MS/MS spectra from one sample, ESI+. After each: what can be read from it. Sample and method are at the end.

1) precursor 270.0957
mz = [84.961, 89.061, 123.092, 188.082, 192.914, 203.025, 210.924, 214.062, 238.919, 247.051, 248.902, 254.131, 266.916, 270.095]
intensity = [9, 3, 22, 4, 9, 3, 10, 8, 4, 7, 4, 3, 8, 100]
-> Fragments with one fitting formula: 123.092 C7H11N2+, 89.061 C4H9O2+. Elutes at 1.4 min.

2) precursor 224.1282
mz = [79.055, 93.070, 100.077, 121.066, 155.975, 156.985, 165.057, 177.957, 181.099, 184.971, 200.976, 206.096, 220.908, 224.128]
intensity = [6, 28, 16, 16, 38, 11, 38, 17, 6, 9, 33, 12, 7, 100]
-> Ion formula probably C12H18NO3+. A better scan would help confirm this. Elutes at 1.5 min.

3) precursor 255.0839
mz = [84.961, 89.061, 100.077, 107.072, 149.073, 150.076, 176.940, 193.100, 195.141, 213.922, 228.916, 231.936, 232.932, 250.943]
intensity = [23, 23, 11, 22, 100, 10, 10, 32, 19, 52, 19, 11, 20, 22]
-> Fragments with one fitting formula: 89.061 C4H9O2+. Possible markers: 89.061 (polyethylene glycol unit). Elutes at 1.5 min.

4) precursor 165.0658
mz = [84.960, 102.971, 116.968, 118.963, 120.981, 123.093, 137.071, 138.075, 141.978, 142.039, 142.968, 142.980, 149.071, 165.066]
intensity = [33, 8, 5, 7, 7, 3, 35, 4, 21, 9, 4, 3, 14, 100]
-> Precursor loses CO to 137.071. Ion formula probably C8H9N2O2+. Elutes at 1.9 min.

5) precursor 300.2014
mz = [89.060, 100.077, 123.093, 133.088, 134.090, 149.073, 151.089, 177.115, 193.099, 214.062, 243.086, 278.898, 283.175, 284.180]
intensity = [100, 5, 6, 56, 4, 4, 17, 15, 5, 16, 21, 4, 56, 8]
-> Precursor loses NH3 to 283.175. [M+NH4]+ of C12H26O7, probably Hexaethylene glycol, OCCOCCOCCOCCOCCOCCO. A better scan would help confirm this. Confidence 0.74. Elutes at 1.5 min.
Structure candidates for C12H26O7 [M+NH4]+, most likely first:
- Hexaethylene glycol, OCCOCCOCCOCCOCCOCCO 0.74
- none of these 0.26

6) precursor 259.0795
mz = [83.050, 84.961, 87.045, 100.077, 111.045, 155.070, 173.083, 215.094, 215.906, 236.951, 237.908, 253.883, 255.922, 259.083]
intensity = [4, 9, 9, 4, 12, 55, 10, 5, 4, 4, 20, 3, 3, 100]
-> Fragments with one fitting formula: 87.045 C4H7O2+, 83.050 C5H7O+. Elutes at 1.3 min.

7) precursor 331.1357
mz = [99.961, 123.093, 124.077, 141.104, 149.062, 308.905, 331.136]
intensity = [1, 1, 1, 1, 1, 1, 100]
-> Ion formula C13H24NaO8+; adduct and structure open. Another ion of the same compound would help confirm this. Elutes at 1.8 min.

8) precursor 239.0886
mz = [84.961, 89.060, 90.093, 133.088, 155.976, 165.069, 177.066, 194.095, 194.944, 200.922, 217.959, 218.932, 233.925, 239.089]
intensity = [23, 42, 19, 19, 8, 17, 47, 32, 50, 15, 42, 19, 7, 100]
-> Ion formula probably C10H16NaO5+. Another ion of the same compound would help confirm this. Some main peaks are unassigned, so the spectrum may be mixed. Elutes at 1.2 min.

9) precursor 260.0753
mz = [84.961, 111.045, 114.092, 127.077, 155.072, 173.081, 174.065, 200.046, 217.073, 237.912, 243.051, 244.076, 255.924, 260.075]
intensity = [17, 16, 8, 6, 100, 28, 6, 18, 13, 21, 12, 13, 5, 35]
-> Ion formula probably C9H11N5NaO3+. A better scan would help confirm this. Some main peaks are unassigned, so the spectrum may be mixed. Elutes at 1.5 min.

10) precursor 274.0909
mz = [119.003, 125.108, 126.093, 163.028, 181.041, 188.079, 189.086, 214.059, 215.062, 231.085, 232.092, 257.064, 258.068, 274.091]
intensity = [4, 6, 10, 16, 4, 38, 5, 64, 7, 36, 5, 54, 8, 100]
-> Precursor loses NH3 to 257.064, HNCO to 231.085. Ion formula probably C10H13N5NaO3+. Confidence 0.59. Elutes at 2.0 min.

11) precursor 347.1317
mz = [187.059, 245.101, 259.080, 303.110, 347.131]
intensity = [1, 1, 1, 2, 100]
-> C13H24NaO9+; most likely C13H24O9 as [M+Na]+. No structure assigned. Another ion of the same compound would help confirm this. Confidence 0.73. Elutes at 2.0 min.

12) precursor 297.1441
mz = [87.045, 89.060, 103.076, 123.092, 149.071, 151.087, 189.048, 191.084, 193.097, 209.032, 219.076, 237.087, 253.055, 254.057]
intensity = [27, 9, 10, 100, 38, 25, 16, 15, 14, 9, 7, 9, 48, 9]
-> Precursor loses C6H10O4 to 151.087. Fragments with one fitting formula: 89.060 C4H9O2+, 87.045 C4H7O2+. Elutes at 2.4 min.

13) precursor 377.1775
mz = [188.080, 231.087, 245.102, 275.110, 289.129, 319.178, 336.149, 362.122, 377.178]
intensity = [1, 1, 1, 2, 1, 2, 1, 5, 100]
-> Ion formula C15H30NaO9+; adduct and structure open. Another ion of the same compound would help confirm this. Elutes at 2.3 min.

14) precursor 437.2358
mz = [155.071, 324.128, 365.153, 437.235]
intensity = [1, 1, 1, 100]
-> Ion formula C18H38NaO10+; adduct and structure open. Another ion of the same compound would help confirm this. Elutes at 2.3 min.

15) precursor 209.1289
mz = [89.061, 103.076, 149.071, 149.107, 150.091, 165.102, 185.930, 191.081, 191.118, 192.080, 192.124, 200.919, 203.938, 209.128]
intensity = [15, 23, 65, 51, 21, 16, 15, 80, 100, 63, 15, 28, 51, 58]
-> Precursor loses H2O to 191.118, C2H4O2 to 149.107. Ion formula probably C11H17N2O2+. Confidence 0.59. Elutes at 1.2 min.

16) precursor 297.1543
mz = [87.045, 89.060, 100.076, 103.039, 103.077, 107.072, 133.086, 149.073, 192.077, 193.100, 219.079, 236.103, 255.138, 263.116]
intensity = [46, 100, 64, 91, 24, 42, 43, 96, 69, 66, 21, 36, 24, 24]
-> Fragment formulas: 107.072 C4H11O3+, 103.039 C4H7O3+, 89.060 C4H9O2+, 87.045 C4H7O2+. C12H25O8+; most likely C12H24O8 as [M+H]+. No structure assigned. Elutes at 1.5 min.

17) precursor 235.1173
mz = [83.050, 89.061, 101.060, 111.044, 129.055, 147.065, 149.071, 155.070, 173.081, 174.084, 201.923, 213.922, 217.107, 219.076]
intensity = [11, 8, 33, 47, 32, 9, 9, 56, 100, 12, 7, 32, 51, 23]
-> Precursor loses H2O to 217.107. Assigned ions: 217.107 C10H17O5+, 173.081 C8H13O4+, 129.055 C6H9O3+, 111.044 C6H7O2+, 101.060 C5H9O2+, 83.050 C5H7O+. [M+H]+ of C10H18O6; a weak lead is 6-[2-(2-hydroxyethoxy)ethoxy]-6-oxohexanoic acid, O=C(O)CCCCC(=O)OCCOCCO or something close to it. Confidence 0.51. Elutes at 2.0 min.
Structure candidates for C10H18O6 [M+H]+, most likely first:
- 6-[2-(2-hydroxyethoxy)ethoxy]-6-oxohexanoic acid, O=C(O)CCCCC(=O)OCCOCCO 0.50
- bis(2-hydroxyethyl) hexanedioate, O=C(CCCCC(=O)OCCO)OCCO 0.18
- none of these 0.32

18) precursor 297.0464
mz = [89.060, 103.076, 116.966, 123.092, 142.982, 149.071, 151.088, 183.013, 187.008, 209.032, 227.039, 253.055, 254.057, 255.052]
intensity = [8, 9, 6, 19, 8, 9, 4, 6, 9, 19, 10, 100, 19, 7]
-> Fragments with one fitting formula: 89.060 C4H9O2+. Formula candidates: C12H14N2O3PS+ (score 0.49, explains 86%). Elutes at 2.5 min.

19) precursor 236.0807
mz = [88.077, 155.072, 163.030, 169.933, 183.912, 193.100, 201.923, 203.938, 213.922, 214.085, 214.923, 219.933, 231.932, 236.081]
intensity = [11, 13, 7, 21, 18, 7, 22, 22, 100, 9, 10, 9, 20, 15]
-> Fragments with one fitting formula: 88.077 C4H10NO+. Elutes at 1.2 min.

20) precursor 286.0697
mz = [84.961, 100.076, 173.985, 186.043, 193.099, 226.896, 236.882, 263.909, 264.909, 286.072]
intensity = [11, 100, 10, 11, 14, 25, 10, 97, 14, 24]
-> Likely inorganic or metal-containing ion. A better scan would help confirm this. Confidence 0.78. Elutes at 1.5 min.

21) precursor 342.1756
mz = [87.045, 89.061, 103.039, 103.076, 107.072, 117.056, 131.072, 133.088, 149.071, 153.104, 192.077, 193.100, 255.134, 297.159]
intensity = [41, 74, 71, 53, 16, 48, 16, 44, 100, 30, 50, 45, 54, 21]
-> Ion formula probably C13H28NO9+. A better scan would help confirm this. Confidence 0.79. Elutes at 2.1 min.

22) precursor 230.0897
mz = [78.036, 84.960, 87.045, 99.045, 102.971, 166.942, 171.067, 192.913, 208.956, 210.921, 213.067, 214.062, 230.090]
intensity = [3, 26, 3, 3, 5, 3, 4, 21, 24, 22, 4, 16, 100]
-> Ion formula C10H13N3NaO2+; adduct and structure open. Another ion of the same compound would help confirm this. Elutes at 1.6 min.

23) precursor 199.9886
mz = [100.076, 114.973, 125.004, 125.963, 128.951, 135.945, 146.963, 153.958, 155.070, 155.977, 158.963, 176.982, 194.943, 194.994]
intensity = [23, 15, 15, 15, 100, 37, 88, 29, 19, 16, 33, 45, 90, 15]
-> Likely inorganic or metal-containing ion. Confidence 0.80. Elutes at 1.2 min.

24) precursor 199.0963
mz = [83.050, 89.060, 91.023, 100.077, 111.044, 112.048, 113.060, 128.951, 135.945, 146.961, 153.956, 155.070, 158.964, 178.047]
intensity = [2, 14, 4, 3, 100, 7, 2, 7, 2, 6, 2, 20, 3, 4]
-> Ion formula C10H15O4+; adduct and structure open. A better scan would help confirm this. Confidence 0.97. Elutes at 2.4 min.

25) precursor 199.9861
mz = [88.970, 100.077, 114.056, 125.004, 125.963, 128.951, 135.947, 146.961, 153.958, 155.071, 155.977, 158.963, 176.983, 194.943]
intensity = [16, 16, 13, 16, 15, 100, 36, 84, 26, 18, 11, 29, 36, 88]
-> Likely inorganic or metal-containing ion. Confidence 0.80. Elutes at 1.0 min.

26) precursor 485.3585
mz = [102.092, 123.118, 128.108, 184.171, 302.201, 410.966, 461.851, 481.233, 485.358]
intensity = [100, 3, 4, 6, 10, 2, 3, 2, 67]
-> Main product ions: 184.171 C11H22NO+, 102.092 C5H12NO+. [M+H]+ of C26H48N2O6, probably CC1(C)CC(OC(=O)CCC(=O)OC2CC(C)(C)N(CCO)C(C)(C)C2)CC(C)(C)N1CCO. Class: Piperidines. Confidence 0.72. Elutes at 1.6 min.
Structure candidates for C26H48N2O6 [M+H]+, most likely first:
- CC1(C)CC(OC(=O)CCC(=O)OC2CC(C)(C)N(CCO)C(C)(C)C2)CC(C)(C)N1CCO 0.72
- CCON1C(C)(C)CC(OC(=O)CCC(=O)OC2CC(C)(C)N(OCC)C(C)(C)C2)CC1(C)C 0.04
- none of these 0.24

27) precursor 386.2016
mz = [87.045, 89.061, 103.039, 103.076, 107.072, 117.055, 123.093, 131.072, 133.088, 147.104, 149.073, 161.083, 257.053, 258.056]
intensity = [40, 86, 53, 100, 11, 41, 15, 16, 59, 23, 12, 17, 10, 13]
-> Ion formula probably C15H32NO10+. Confidence 0.67. Elutes at 2.4 min.

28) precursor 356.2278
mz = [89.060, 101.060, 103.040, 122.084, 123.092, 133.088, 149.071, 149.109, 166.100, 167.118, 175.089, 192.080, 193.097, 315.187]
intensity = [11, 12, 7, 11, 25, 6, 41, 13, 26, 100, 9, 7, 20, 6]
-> Ion formula probably C15H34NO8+. This spectrum alone may not be enough to confirm it. Some main peaks are unassigned, so the spectrum may be mixed. Elutes at 2.1 min.

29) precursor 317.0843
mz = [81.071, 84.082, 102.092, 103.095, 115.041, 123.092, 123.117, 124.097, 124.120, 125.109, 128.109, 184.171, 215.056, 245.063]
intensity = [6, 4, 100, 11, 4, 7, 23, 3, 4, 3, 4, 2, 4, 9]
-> Fragments with one fitting formula: 81.071 C6H9+. Elutes at 1.7 min.

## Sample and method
Source: Homo sapiens
Instrument: Q Exactive
Study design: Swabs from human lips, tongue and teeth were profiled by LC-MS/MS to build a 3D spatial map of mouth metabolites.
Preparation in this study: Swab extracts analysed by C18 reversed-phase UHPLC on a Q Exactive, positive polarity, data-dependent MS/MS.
Material: mouth swab
Method: C18 RP-UHPLC, Q Exactive, positive mode
Dataset: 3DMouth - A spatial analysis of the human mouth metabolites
Tags: Human, Swab, Mouth, Teeth
Accession: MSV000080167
